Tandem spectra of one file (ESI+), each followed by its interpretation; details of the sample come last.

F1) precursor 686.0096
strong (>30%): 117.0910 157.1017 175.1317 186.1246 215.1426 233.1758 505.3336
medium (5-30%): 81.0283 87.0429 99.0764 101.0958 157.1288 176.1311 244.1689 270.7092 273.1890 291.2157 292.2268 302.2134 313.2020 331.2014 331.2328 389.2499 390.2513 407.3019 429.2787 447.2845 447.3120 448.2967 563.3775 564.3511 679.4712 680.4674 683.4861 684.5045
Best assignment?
By mass alone: 101.0958 C6H13O+, 87.0429 C4H7O2+. No confident formula. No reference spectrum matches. Eluted at 8.0 min.

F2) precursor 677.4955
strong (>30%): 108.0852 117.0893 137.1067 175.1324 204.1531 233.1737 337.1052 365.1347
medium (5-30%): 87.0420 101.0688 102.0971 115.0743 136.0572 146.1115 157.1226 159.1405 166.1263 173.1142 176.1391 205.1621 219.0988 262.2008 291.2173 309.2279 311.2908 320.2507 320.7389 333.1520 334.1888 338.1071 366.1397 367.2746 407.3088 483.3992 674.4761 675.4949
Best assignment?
Tentative composition C40H69O8+. A better scan would help confirm this. Eluted at 8.0 min.

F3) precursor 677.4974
strong (>30%): 117.0900 [C6H13O2+] 175.1310 [C9H19O3+] 233.1739 [C12H25O4+] 337.1061 365.1372
medium (5-30%): 81.0706 87.0436 [C4H7O2+] 99.0796 [C6H11O+] 108.0866 115.0748 [C6H11O2+] 135.0995 137.1012 146.1128 157.1189 166.1265 176.1406 188.7901 195.1478 204.1525 217.0918 252.1969 262.1959 262.7043 291.2172 311.2933 [C20H39O2+] 350.2575 366.1423 367.2635 425.3029 483.3476 675.4930 677.4956
weak (<5%): 159.1370 [C9H19O2+] 309.2269 658.4549 674.4332
Best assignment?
Tentative composition C40H69O8+. A better scan would help confirm this. Estimated probability 0.82. Eluted at 8.1 min.

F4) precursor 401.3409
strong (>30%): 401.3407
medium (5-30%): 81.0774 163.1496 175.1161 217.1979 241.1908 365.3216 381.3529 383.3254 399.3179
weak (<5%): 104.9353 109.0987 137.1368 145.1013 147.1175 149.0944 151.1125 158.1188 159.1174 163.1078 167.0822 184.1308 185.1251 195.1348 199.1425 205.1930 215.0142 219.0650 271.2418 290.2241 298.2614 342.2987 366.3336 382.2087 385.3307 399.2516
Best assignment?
Tentative composition C27H45O2+. Eluted at 8.1 min.

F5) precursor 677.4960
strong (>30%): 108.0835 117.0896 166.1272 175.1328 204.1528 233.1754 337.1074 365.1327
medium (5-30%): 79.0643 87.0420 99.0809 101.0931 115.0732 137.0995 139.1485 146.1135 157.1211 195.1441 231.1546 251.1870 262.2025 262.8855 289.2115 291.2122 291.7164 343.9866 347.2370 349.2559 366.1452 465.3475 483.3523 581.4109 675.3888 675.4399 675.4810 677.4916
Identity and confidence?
Tentative composition C40H69O8+. A better scan would help confirm this. Eluted at 8.1 min.

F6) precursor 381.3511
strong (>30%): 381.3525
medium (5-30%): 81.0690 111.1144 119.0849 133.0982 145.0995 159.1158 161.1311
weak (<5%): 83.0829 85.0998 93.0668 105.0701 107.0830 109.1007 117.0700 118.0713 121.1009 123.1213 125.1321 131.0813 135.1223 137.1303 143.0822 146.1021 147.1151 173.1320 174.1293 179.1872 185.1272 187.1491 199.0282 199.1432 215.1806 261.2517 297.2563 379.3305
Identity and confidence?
Formula candidates: C28H45+ (score 0.59, explains 54%). Assuming C28H45+: assigned ions: 297.2563 C22H33+, 173.1320 C13H17+, 161.1311 C12H17+, 159.1158 C12H15+, 147.1151 C11H15+, 145.0995 C11H13+, 125.1321 C9H17+, 121.1009 C9H13+, 119.0849 C9H11+, 109.1007 C8H13+, 105.0701 C8H9+, 85.0998 C6H13+, 81.0690 C6H9+. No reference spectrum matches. Eluted at 8.1 min.

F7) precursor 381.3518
strong (>30%): 381.3509 [C28H45+ (precursor)]
medium (5-30%): 81.0686 [C6H9+] 107.0834 133.1005 [C10H13+] 145.1007 [C11H13+] 147.1149 [C11H15+] 159.1169 173.1312 [C13H17+]
weak (<5%): 83.0850 [C6H11+] 93.0680 95.0853 [C7H11+] 97.0994 109.0998 [C8H13+] 111.1177 117.0704 119.0850 [C9H11+] 121.1004 [C9H13+] 123.1142 130.0750 131.0871 137.1316 [C10H17+] 157.1000 [C12H13+] 160.1216 163.1448 175.1481 179.1783 [C13H23+] 199.1477 213.1647 227.1776 [C17H23+] 241.1946 255.2078 [C19H27+] 261.2547 [C19H33+] 275.2729 276.2808 287.2722 [C21H35+ loss of C7H10] 301.2899
What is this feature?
Tentative composition C28H45+. Estimated probability 0.67. Eluted at 8.1 min.

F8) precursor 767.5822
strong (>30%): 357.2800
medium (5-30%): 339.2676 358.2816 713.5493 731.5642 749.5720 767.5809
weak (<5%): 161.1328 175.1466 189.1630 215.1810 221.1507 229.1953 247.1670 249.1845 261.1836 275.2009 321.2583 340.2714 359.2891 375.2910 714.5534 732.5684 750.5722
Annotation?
Composition C48H79O7+; not identified further. A better scan would help confirm this. Eluted at 8.1 min.

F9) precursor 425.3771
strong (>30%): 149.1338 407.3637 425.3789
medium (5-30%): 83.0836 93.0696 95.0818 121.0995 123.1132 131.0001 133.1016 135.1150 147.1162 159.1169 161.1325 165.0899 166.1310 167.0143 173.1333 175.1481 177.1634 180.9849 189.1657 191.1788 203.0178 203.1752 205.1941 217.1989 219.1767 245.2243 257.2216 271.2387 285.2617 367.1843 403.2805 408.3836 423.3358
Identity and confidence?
Precursor loses H2O to 407.3637. By mass alone: 147.1162 C11H15+, 135.1150 C10H15+, 121.0995 C9H13+, 93.0696 C7H9+. No confident formula. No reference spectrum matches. Eluted at 8.1 min.

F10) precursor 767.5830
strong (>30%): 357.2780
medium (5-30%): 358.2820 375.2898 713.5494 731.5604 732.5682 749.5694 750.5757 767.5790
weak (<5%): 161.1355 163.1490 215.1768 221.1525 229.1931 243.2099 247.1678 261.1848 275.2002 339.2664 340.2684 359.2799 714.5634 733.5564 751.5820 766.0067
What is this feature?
Composition C48H79O7+; not identified further. A better scan would help confirm this. Eluted at 8.1 min.

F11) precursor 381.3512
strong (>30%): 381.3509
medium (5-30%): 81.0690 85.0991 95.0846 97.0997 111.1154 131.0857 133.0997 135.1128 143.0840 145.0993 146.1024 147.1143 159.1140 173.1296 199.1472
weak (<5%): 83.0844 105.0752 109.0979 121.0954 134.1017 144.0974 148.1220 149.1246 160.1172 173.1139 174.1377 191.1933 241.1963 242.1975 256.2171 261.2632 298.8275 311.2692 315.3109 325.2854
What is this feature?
Tentative composition C28H45+. Eluted at 8.1 min.

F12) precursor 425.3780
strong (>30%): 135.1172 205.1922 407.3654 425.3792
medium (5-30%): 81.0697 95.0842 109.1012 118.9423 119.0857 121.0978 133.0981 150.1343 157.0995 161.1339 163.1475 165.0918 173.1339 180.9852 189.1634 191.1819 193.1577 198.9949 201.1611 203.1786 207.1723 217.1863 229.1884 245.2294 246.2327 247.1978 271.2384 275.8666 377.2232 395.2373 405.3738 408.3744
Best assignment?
Precursor loses H2O to 407.3654. By mass alone: 163.1475 C12H19+, 157.0995 C12H13+, 95.0842 C7H11+, 81.0697 C6H9+. No confident formula. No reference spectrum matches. Eluted at 8.1 min.

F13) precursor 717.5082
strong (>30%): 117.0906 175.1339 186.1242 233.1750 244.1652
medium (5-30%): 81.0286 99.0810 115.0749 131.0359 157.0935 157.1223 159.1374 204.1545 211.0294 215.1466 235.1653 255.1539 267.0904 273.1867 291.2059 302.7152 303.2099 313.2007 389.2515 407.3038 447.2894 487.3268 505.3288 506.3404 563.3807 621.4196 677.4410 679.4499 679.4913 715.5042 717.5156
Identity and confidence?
By mass alone: 159.1374 C9H19O2+, 117.0906 C6H13O2+, 115.0749 C6H11O2+. No confident formula. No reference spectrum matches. Eluted at 8.2 min.

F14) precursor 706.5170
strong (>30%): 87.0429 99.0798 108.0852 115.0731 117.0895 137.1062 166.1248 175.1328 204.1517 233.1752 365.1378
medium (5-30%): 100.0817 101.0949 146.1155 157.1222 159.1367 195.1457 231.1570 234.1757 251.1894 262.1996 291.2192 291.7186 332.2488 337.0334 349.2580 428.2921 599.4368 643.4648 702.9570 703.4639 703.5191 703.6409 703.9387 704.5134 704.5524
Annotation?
By mass alone: 159.1367 C9H19O2+, 137.1062 C8H13N2+, 99.0798 C6H11O+, 87.0429 C4H7O2+. No confident formula. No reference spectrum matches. Eluted at 8.2 min.

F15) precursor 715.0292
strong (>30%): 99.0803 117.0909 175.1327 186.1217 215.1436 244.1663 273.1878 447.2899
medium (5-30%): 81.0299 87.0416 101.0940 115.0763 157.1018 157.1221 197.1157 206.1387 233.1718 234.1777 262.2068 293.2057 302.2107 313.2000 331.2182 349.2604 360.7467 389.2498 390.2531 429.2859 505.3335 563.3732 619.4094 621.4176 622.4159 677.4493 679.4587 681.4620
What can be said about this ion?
By mass alone: 117.0909 C6H13O2+, 99.0803 C6H11O+. No confident formula. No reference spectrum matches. Eluted at 8.2 min.

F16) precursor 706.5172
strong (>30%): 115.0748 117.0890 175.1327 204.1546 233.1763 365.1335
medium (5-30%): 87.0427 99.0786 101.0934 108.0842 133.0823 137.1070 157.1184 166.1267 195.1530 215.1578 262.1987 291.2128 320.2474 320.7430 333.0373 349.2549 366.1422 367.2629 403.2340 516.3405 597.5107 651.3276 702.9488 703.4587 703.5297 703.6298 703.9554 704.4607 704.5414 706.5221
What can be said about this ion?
By mass alone: 137.1070 C8H13N2+, 115.0748 C6H11O2+, 87.0427 C4H7O2+. No confident formula. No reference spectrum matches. Eluted at 8.3 min.

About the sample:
Organism: Homo sapiens
MS platform: maXis
Material: feces
Data set: Danone fermentation study
